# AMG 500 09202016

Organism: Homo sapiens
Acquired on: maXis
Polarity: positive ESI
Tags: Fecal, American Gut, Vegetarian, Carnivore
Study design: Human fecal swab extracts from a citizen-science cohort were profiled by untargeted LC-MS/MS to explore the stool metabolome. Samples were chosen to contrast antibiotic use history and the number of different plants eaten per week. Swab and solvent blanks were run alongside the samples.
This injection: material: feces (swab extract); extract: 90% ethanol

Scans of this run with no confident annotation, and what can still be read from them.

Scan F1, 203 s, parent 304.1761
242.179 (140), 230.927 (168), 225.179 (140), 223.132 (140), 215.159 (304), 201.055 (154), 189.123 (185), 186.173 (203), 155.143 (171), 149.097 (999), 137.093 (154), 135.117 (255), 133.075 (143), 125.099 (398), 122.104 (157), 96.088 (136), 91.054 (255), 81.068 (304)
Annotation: By mass alone: 133.075 C8H9N2+, 91.054 C7H7+. No formula scored well. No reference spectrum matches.

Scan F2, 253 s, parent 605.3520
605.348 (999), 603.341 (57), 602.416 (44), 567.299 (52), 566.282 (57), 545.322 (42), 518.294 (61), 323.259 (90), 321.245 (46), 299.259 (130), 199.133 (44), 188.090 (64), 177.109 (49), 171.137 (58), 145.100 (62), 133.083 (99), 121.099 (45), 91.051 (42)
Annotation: By mass alone: 171.137 C10H19O2+, 145.100 C11H13+. No formula scored well. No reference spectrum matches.

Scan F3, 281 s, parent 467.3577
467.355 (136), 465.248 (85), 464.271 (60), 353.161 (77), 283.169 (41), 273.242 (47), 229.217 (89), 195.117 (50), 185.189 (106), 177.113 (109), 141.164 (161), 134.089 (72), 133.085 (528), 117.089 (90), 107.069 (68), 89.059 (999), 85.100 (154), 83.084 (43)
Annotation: By mass alone: 133.085 C6H13O3+, 107.069 C4H11O3+, 89.059 C4H9O2+. Formula candidates: C24H51O8+, score 0.31. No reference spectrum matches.

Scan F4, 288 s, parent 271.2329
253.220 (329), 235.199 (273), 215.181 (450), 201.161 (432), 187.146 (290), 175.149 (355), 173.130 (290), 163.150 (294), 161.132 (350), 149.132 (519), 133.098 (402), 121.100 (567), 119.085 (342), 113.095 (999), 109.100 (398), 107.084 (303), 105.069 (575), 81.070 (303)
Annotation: No formula scored well. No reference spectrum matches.

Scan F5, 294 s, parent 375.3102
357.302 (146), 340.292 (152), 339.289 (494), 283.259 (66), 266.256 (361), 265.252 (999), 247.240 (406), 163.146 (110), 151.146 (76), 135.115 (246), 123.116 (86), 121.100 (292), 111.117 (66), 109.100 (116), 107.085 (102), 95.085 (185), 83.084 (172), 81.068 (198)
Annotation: The ion is C21H43O5+. This ion alone may not settle the call.

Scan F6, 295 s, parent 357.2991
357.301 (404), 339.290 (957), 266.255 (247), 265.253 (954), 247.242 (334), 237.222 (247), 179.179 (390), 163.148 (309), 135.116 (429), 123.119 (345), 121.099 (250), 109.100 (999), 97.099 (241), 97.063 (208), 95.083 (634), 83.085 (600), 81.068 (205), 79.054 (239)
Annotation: Ion C21H41O4+, likely [M+H]+ of C21H40O4; structure open.

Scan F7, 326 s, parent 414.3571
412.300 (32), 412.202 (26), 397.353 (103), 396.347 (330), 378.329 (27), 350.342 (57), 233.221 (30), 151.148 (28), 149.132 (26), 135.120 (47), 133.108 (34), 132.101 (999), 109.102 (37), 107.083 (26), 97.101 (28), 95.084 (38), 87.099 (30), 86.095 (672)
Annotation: The ion is C24H48NO4+. Class: Carboxylic acids and derivatives. This scan alone may not settle the call.
Peaks: 132.101: C6H14NO2+; 86.095: C5H12N+

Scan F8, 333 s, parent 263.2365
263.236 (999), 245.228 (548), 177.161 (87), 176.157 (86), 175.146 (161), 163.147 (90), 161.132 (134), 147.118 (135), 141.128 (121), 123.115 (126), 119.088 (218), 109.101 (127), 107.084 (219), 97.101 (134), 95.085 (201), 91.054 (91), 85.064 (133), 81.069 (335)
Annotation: The ion is C18H31O+.
Peaks: 263.236: C18H31O+ precursor; 175.146: C13H19+ (C5H12O lost); 163.147: C12H19+; 161.132: C12H17+; 107.084: C8H11+; 97.101: C7H13+; 95.085: C7H11+; 91.054: C7H7+; 85.064: C5H9O+; 81.069: C6H9+

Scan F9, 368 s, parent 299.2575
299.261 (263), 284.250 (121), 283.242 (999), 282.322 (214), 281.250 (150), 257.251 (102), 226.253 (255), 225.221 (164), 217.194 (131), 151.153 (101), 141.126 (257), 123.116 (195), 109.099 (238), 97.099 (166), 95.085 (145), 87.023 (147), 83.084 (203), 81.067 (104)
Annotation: The ion is C18H35O3+. Some main peaks are unassigned, so the spectrum may be mixed.

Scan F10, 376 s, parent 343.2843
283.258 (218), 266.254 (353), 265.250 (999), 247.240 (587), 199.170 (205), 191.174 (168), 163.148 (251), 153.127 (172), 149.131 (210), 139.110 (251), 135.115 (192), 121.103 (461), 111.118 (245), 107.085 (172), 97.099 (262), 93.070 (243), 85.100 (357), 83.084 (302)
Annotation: The ion is C20H39O4+.

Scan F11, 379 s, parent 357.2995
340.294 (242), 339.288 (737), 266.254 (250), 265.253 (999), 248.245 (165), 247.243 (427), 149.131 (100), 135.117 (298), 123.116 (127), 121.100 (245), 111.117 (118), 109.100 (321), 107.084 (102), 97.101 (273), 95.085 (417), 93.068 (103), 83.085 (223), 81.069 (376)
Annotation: The ion is C21H41O4+.
Peaks: 339.288: C21H39O3+ (H2O lost); 149.131: C11H17+; 135.117: C10H15+; 123.116: C9H15+; 121.100: C9H13+; 111.117: C8H15+; 109.100: C8H13+; 97.101: C7H13+; 95.085: C7H11+; 93.068: C7H9+; 83.085: C6H11+; 81.069: C6H9+

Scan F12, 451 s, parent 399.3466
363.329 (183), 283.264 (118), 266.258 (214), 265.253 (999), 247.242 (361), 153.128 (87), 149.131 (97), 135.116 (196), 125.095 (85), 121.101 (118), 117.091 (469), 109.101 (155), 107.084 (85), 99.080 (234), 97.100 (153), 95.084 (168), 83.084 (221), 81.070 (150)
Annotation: Ion C24H47O4+, likely [M+H]+ of C24H46O4; structure open.

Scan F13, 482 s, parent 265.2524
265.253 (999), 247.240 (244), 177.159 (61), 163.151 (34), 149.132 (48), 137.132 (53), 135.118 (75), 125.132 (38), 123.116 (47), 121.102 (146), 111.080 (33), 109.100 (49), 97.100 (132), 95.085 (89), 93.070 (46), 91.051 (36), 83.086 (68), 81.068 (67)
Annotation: Losses from the precursor: H2O to 247.240. By mass alone: 149.132 C11H17+, 137.132 C10H17+, 123.116 C9H15+, 111.080 C7H11O+, 97.100 C7H13+, 95.085 C7H11+. No formula scored well. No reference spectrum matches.

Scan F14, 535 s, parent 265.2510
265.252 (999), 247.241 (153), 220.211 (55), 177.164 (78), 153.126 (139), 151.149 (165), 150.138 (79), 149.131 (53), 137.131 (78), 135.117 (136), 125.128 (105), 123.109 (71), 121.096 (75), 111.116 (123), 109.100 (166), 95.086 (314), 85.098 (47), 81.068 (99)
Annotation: The ion is C18H33O+. This scan alone may not settle the call.
Peaks: 265.252: C18H33O+ precursor; 247.241: C18H31+ (H2O lost); 153.126: C10H17O+; 149.131: C11H17+; 137.131: C10H17+; 135.117: C10H15+; 111.116: C8H15+; 109.100: C8H13+; 95.086: C7H11+

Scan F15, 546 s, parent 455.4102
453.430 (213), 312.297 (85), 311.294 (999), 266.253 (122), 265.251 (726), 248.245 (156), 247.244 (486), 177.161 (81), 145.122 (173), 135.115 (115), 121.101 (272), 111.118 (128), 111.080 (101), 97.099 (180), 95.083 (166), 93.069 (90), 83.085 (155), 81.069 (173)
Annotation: By mass alone: 145.122 C8H17O2+, 121.101 C9H13+, 111.080 C7H11O+, 93.069 C7H9+, 83.085 C6H11+. No formula scored well. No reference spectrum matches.

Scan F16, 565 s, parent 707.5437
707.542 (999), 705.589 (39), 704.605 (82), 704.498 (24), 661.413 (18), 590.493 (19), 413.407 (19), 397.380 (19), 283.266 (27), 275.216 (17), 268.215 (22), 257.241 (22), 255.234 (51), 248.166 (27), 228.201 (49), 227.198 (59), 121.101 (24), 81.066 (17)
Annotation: By mass alone: 121.101 C9H13+. No formula scored well. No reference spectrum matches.

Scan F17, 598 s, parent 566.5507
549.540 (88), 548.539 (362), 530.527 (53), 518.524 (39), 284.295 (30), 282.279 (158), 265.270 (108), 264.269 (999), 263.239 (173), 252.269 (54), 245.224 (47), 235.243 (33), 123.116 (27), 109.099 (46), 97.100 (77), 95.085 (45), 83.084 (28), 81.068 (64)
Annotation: Ion formula probably C36H72NO3+. This scan alone may not settle the call.

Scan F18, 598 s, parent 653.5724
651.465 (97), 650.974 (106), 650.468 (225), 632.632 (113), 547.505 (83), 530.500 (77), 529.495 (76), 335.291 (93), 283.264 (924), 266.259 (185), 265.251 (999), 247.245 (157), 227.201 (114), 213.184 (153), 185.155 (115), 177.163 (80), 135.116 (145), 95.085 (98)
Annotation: By mass alone: 135.116 C10H15+, 95.085 C7H11+. No formula scored well. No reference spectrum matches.

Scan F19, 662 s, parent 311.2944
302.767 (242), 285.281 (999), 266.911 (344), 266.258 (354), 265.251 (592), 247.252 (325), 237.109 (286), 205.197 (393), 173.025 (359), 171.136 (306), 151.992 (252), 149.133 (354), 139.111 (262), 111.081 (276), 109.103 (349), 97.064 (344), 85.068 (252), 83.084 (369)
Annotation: Ion formula probably C20H39O2+. Some main peaks are unassigned, so the spectrum may be mixed.

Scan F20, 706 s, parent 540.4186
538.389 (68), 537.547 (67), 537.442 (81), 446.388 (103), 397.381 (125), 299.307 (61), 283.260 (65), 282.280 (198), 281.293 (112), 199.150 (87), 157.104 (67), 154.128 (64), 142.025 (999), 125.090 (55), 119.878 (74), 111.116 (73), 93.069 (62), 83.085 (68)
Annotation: By mass alone: 111.116 C8H15+, 93.069 C7H9+, 83.085 C6H11+. No formula scored well. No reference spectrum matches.

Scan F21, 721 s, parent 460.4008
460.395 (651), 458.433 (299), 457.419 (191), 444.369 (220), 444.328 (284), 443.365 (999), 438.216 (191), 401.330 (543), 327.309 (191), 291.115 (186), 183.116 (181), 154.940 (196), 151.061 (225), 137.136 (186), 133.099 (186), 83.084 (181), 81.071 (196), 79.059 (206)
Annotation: By mass alone: 83.084 C6H11+. No formula scored well. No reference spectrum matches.

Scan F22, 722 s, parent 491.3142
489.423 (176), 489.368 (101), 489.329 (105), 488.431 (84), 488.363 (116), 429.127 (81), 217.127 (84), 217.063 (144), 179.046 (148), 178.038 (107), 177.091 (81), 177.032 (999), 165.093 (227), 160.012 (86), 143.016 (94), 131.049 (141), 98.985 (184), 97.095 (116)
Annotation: No formula scored well. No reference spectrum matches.

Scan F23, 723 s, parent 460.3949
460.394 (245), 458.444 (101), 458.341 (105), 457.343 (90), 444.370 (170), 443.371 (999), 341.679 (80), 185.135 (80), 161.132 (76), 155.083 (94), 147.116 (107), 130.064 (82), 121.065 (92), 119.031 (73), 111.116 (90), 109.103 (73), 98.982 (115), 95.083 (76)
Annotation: By mass alone: 161.132 C12H17+, 147.116 C11H15+, 130.064 C9H8N+, 111.116 C8H15+. No formula scored well. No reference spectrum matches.
